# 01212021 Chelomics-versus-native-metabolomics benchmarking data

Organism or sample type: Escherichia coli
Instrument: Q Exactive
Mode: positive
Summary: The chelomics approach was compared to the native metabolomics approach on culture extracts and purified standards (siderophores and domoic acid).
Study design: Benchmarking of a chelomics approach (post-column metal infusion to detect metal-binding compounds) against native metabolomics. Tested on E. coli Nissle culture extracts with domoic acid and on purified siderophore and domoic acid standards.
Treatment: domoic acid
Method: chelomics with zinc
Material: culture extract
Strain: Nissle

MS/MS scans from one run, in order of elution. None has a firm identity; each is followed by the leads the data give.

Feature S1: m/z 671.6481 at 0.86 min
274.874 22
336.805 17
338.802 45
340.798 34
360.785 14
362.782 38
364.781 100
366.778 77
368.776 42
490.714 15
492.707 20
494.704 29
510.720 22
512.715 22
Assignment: Likely inorganic or metal-containing ion.

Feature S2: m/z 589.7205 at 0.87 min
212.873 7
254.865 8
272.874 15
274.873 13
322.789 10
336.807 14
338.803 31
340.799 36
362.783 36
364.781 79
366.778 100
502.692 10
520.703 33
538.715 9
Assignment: Likely inorganic or metal-containing ion.

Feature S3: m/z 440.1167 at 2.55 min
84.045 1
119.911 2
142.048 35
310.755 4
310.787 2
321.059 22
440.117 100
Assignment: Tentative composition C17H23NNaO11+.
Peak assignments: 440.117 = C17H23NNaO11+ precursor; 321.059 = C13H14NaO8+ (loss of C4H9NO3); 142.048 = C4H9NNaO3+; 84.045 = C4H6NO+
